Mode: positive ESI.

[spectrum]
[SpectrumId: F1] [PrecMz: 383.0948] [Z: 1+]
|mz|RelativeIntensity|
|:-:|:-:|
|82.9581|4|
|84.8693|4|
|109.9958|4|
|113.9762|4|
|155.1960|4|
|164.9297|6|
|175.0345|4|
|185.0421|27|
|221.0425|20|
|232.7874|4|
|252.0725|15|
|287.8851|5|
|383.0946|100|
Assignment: The ion is C15H20NaO10+. This scan alone may not settle the call. Observed at 61 s.

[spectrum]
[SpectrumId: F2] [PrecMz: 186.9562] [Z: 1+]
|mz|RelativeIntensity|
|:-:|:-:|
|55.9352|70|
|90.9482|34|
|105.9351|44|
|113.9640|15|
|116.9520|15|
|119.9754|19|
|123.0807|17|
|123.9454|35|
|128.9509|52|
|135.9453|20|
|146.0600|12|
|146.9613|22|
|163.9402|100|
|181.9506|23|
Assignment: Reads as inorganic or metal-containing ion. (p = 0.80). Observed at 69 s.

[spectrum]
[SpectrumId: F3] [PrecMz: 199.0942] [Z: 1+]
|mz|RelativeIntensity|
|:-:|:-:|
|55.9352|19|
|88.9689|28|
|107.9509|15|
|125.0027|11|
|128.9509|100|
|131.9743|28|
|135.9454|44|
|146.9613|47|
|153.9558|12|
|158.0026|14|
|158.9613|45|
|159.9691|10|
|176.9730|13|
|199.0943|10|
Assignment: Tentative composition C8H16NaO4+. This ion alone may not settle the call. Much of the strong signal is not assigned to this ion. Observed at 64 s.

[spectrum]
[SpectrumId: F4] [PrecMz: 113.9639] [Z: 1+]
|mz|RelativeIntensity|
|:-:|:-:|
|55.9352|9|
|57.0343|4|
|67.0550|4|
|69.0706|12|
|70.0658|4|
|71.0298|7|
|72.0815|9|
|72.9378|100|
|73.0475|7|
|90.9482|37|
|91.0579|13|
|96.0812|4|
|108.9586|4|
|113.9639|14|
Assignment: Likely iron adduct ion: FeC2H4NO+. (p = 0.97). Observed at 59 s.

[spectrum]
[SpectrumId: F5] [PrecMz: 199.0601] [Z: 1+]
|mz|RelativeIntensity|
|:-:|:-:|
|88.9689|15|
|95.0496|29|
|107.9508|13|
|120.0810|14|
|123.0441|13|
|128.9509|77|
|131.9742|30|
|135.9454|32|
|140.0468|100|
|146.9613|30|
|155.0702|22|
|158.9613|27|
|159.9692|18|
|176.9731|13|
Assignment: Neutral losses: CO2 to 155.0702. Small ions: 155.0702 C8H11O3+, 123.0441 C7H7O2+, 120.0810 C8H10N+, 95.0496 C6H7O+. No formula scored well. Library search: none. Observed at 60 s.

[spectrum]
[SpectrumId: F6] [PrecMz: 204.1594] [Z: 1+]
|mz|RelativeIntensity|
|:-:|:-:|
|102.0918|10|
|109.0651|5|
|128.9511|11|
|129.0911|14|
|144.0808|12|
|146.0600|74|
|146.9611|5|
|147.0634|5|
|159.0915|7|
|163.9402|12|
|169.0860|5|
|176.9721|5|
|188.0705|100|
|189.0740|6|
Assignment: Tentative composition C10H22NO3+. This scan alone may not settle the call. Much of the strong signal is not assigned to this ion. Observed at 67 s.

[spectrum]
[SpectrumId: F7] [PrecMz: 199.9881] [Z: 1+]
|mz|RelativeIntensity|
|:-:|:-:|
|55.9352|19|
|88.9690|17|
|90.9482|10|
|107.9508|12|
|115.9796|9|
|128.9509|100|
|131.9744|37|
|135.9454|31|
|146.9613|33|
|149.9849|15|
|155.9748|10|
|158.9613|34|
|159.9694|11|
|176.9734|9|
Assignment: Reads as inorganic or metal-containing ion. (p = 0.80). Observed at 67 s.

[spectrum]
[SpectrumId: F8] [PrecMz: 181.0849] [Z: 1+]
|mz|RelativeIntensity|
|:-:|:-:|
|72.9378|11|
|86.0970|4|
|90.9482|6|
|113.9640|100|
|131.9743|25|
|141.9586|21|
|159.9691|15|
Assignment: Reads as inorganic or metal-containing ion. (p = 0.80). Observed at 67 s.

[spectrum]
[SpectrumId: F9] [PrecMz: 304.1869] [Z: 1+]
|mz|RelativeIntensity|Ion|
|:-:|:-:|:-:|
|74.0607|49|C3H8NO+|
|83.0611|12|C4H7N2+|
|86.0970|38|C5H12N+|
|88.0398|14|C3H6NO2+|
|100.0761|62|C5H10NO+|
|102.0555|13|C4H8NO2+|
|110.0604|17|C6H8NO+|
|127.0867|20|C6H11N2O+|
|130.0500|29|C5H8NO3+|
|132.1019|30|C6H14NO2+|
|145.0971|100|C6H13N2O2+|
|148.0605|38|C5H10NO4+|
|173.0921|71|C7H13N2O3+|
|233.1495|19|C10H21N2O4+ (C3H5NO lost)|
Assignment: [M+H]+ of C13H25N3O5; a weak lead is Ala-Thr-Leu, CC(C)CC(NC(=O)C(NC(=O)C(C)N)C(C)O)C(=O)O or something close to it. Likely class: Polypeptides. (p = 0.50). Observed at 63 s.
Candidates for C13H25N3O5 [M+H]+, with the chance of each: Ala-Thr-Leu, CC(C)CC(NC(=O)C(NC(=O)C(C)N)C(C)O)C(=O)O (0.27); Ala-Thr-Ile, CCC(C)C(NC(=O)C(NC(=O)C(C)N)C(C)O)C(=O)O (0.07); not listed (0.66)

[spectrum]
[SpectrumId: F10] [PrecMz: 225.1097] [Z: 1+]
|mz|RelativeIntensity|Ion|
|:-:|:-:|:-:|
|90.9772|13||
|93.0704|10|C7H9+|
|99.0809|10|C6H11O+|
|109.1016|16|C8H13+|
|123.0809|18|C8H11O+|
|149.1327|13||
|151.1122|18|C10H15O+ (H3NaO3 lost)|
|166.1226|14||
|173.1331|11||
|184.9699|16||
|191.1430|15||
|207.0992|10|C10H16NaO3+ (H2O lost)|
|209.1540|21||
|225.1096|100|precursor|
Assignment: C10H18NaO4+; most likely C10H18O4 as [M+Na]+. No structure assigned. This ion alone may not settle the call. (p = 0.74). Observed at 66 s.

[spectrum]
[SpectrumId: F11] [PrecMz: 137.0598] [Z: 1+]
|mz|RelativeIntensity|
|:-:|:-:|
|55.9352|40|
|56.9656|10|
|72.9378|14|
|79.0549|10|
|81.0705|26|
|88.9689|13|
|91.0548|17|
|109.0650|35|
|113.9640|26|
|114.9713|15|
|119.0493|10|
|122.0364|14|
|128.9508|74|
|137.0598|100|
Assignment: The ion is C8H9O2+. Observed at 63 s.

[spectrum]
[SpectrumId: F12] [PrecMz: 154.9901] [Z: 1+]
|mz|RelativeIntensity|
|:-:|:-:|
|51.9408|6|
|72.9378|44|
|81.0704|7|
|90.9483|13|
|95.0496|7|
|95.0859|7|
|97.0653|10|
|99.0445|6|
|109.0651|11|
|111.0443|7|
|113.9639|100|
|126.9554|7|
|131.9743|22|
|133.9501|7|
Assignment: Reads as inorganic or metal-containing ion. (p = 0.80). Observed at 62 s.

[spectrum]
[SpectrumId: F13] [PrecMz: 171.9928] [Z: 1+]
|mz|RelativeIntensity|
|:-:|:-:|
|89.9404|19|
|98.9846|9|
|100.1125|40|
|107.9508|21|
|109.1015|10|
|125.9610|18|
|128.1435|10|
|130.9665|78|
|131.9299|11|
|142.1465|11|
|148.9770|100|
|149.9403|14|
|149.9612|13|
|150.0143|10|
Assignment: Reads as inorganic or metal-containing ion. (p = 0.80). Observed at 66 s.

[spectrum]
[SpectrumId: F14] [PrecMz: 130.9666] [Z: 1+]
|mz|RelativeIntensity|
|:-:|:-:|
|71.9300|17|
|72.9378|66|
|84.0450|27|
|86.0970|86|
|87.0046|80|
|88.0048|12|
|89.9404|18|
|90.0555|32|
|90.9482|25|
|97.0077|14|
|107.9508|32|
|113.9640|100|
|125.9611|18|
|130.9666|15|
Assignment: Likely iron adduct ion: FeC2H5NO2+. (p = 0.97). Observed at 65 s.

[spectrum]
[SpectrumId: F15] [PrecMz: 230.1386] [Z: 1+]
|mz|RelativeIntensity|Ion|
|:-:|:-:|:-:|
|72.0815|95|C4H10N+|
|74.0971|100|C4H12N+|
|85.0654|13|C5H9O+|
|86.0969|12|C5H12N+|
|107.0859|9|C8H11+|
|113.9639|8||
|116.0708|12|C5H10NO2+|
|123.0807|7|C8H11O+|
|149.0963|6|C10H13O+ (CH7NO3 lost)|
|151.0758|7|C9H11O2+ (C2H9NO2 lost)|
|167.1068|12|C10H15O2+ (CH5NO2 lost)|
|168.1018|7|C9H14NO2+ (C2H6O2 lost)|
|208.9548|9||
|211.9402|11||
Assignment: C11H20NO4+; most likely C11H19NO4 as [M+H]+. No structure assigned. Likely class: Carboxylic acids and derivatives. (p = 0.89). Observed at 68 s.

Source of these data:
Species: Homo sapiens
Mass spectrometer: Q Exactive
Study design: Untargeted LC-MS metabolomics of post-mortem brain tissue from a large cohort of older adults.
Sample: material: brain tissue
Data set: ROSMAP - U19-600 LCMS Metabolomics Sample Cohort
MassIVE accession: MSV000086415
